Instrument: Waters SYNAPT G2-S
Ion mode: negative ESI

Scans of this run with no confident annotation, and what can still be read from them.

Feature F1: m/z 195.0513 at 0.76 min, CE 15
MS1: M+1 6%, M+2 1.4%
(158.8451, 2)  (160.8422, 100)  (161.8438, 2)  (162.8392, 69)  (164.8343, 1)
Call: Ion formula probably C6H11O7-. Much of the strong signal is not assigned to this ion.

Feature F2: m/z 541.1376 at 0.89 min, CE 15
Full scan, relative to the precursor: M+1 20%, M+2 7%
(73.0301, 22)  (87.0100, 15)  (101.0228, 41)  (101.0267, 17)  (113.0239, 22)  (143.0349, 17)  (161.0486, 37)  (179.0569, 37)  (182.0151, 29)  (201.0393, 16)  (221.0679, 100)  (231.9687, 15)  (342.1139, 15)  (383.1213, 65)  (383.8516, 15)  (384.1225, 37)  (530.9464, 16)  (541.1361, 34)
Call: Unassigned.

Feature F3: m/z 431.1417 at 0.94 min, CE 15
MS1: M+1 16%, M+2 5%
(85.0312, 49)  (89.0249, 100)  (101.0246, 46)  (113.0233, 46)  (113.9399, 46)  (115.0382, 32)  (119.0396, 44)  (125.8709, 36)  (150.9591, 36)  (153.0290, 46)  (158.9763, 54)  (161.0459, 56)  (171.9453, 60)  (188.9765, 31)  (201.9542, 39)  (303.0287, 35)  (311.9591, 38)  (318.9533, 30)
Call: Ion formula C15H27O14-; adduct and structure open. Much of the strong signal is not assigned to this ion.

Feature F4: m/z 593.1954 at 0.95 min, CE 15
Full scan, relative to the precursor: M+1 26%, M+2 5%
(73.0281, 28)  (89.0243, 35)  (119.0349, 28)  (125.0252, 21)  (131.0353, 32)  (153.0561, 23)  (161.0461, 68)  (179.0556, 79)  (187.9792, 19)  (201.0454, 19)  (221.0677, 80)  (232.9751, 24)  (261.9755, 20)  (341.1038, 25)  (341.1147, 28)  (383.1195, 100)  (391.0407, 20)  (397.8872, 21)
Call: Ion formula probably C21H37O19-.

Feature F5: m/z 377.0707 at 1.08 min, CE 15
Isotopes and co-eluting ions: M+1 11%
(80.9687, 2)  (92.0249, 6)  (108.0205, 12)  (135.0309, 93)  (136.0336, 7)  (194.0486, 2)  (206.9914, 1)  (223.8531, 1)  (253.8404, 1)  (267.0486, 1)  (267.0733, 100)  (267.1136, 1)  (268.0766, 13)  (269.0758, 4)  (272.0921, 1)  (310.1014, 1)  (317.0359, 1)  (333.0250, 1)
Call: Unassigned.

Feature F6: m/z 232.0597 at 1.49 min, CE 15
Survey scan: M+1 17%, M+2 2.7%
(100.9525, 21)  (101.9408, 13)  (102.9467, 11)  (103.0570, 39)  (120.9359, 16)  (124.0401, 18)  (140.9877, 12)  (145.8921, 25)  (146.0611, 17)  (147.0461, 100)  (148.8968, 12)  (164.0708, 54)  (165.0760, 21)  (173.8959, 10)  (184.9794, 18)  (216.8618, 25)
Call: Ion formula probably C10H11NNaO4-. Another ion of the same compound would help confirm this. Much of the strong signal is not assigned to this ion.

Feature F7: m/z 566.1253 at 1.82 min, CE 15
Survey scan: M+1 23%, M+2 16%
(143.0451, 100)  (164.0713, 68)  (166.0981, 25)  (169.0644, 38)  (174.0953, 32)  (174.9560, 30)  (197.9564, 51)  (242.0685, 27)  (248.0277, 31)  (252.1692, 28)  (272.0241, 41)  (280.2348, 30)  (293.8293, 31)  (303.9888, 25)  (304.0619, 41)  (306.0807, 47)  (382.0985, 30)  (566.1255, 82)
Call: No annotation.

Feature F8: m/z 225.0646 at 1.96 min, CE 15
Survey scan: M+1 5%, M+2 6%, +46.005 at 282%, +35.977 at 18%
(59.0130, 46)(C2H3O2-)  (100.0259, 26)  (114.0568, 74)(C5H8NO2-)  (114.9903, 43)  (128.0521, 23)  (130.0662, 69)(C9H8N- loss of C2H2NNaO2)  (136.9267, 43)  (139.0520, 23)(C6H7N2O2- loss of C5H3Na)  (158.0799, 38)  (180.0220, 28)  (183.0014, 52)  (225.0643, 100)(precursor)
Call: C11H10N2NaO2-; most likely C11H12N2O2 as [M+Na-2H]-. No structure assigned. Another ion of the same compound would help confirm this.

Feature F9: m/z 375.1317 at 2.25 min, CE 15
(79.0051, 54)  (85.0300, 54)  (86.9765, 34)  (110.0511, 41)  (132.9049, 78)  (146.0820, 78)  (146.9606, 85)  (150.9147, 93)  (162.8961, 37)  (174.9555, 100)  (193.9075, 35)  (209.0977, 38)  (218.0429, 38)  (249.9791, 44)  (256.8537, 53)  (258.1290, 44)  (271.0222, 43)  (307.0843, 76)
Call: Not annotated.

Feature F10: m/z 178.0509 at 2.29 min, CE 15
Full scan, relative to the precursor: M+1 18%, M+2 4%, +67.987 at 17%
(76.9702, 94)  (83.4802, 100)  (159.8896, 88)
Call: Ion formula C9H8NO3-; adduct and structure open. This scan alone may not settle the call. Much of the strong signal is not assigned to this ion.

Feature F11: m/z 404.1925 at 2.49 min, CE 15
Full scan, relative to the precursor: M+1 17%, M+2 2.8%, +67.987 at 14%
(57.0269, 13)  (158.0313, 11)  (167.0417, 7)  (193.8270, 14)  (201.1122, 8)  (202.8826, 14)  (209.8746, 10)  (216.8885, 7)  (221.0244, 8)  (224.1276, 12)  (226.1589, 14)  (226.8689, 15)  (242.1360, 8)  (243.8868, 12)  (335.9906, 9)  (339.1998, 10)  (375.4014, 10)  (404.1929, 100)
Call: Ion formula C18H30NO9-; adduct and structure open. This scan alone may not settle the call.

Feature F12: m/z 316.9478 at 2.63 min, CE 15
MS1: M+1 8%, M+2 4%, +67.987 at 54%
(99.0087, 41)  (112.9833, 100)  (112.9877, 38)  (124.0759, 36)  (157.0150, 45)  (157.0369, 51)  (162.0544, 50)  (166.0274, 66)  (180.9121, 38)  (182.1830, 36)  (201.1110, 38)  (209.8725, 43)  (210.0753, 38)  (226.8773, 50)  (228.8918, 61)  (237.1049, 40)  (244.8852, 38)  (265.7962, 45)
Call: Unknown.

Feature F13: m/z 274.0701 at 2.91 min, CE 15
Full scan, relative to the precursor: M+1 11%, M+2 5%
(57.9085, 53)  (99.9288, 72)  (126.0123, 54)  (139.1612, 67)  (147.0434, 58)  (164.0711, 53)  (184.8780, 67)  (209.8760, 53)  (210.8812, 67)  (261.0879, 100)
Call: Ion formula C12H13NNaO5-; adduct and structure open. Another ion of the same compound would help confirm this. Much of the strong signal is not assigned to this ion.

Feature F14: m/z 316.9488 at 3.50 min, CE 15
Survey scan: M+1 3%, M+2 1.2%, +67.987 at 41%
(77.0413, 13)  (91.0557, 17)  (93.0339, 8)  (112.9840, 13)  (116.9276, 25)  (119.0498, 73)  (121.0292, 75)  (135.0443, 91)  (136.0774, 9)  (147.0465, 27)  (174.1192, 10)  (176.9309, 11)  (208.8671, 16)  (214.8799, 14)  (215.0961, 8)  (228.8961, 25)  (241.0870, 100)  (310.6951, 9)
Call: Not annotated.

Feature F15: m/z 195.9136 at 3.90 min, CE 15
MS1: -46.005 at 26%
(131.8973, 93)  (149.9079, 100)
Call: Likely iron adduct ion: FeC2H4O5S-.

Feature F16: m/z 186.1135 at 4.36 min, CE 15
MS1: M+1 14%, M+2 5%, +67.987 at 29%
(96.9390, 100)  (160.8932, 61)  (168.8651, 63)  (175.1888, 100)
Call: Ion formula C9H16NO3-; adduct and structure open. This scan alone may not settle the call. Much of the strong signal is not assigned to this ion.

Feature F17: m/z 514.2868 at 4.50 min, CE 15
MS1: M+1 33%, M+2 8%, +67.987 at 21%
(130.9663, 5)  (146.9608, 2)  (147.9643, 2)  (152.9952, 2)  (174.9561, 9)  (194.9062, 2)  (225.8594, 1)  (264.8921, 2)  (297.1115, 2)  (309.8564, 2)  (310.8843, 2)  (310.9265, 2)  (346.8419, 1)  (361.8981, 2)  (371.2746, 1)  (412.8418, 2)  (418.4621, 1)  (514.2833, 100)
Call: Ion formula probably C26H44NO7S-. This scan alone may not settle the call.

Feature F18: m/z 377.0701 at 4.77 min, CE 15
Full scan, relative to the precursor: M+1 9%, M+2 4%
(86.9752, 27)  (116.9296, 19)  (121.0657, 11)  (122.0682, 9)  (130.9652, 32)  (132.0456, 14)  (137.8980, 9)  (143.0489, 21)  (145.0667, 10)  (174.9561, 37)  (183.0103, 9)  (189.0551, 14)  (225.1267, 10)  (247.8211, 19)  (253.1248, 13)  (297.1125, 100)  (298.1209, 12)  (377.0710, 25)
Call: Precursor loses SO3 to 297.1125.

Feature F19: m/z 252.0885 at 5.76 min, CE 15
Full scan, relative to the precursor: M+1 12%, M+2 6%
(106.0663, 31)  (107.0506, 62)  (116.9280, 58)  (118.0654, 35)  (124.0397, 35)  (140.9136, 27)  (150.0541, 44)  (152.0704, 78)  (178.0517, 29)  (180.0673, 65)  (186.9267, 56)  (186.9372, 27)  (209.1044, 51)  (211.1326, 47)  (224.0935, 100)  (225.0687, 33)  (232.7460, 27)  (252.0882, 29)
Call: Ion formula probably C12H14NO5-.

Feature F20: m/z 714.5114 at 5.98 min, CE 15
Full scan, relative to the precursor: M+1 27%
(87.0466, 5)  (131.0512, 5)(C9H7O-)  (253.2180, 12)(C16H29O2-)  (255.2348, 48)  (256.2379, 8)  (279.2094, 6)(C14H32O3P-)  (279.2339, 100)(C18H31O2-)  (280.2362, 22)  (281.2484, 19)(C18H33O2-)  (283.2663, 21)  (299.2622, 5)  (452.2804, 5)(C21H43NO7P-)  (474.2877, 5)  (495.3207, 7)  (546.2858, 11)  (630.3690, 6)  (698.3680, 9)  (714.5093, 56)(precursor)
Call: Tentatively the lipid PE 34:2 (C39H74NO8P, [M-H]-).

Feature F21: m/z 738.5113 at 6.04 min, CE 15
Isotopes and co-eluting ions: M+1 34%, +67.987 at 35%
(125.0622, 6)  (157.0839, 8)  (255.2332, 42)(C16H31O2-)  (266.1134, 6)  (279.2334, 100)(C18H31O2-)  (280.2342, 11)  (281.2484, 27)(C18H33O2-)  (283.2635, 11)(C18H35O2-)  (303.2337, 97)(C20H31O2-)  (304.2381, 33)  (305.2484, 14)(C20H33O2-)  (319.8533, 8)  (445.4671, 6)  (452.2849, 13)  (478.2962, 9)(C23H45NO7P-)  (624.1915, 8)  (638.2578, 7)  (738.5095, 70)(precursor)
Call: Probably PE 36:4, C41H74NO8P, as [M-H]-.

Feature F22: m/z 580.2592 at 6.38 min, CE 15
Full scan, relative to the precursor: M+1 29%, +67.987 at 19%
(512.2713, 100)(C26H42NO7S- loss of CHNaO2)  (513.2744, 28)  (514.2757, 10)  (514.2892, 2)  (515.2733, 2)  (580.2603, 4)(precursor)
Call: Ion formula probably C27H43NNaO9S-. Likely class: Steroids and steroid derivatives. Another ion of the same compound would help confirm this.

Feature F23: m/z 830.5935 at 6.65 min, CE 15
(152.9963, 18)(C3H6O5P-)  (255.2314, 14)  (279.2332, 66)(C18H31O2-)  (280.2385, 11)  (281.2495, 42)(C18H33O2-)  (283.2443, 12)(C21H31-)  (283.2649, 49)(C18H35O2-)  (303.2332, 13)(C20H31O2-)  (327.2313, 15)(C15H36O5P-)  (762.5082, 19)  (763.5143, 14)  (770.5715, 42)(C43H81NO8P- loss of C2H4O2)  (771.5774, 19)  (771.6407, 100)  (772.5873, 23)(C43H83NO8P- loss of C2H2O2)  (772.6440, 68)  (773.6475, 11)  (830.5949, 20)(precursor)
Call: Ion formula C45H85NO10P-; adduct and structure open. Likely class: Glycerophospholipids. The spectrum may be mixed.

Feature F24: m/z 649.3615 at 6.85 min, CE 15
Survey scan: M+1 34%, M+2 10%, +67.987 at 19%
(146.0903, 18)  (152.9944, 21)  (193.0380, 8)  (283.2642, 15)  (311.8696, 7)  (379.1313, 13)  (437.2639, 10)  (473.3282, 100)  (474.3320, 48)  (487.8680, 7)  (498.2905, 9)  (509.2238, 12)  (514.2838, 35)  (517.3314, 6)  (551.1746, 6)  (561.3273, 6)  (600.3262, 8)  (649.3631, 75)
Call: Ion formula probably C35H53O11-.

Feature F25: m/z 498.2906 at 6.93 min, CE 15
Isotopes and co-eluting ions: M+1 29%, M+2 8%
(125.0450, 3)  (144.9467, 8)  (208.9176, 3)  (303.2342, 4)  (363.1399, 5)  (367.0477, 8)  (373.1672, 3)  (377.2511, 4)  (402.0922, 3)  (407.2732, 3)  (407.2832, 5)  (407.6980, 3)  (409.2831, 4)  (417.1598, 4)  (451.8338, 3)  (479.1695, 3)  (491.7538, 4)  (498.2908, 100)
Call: Ion formula probably C26H44NO6S-.
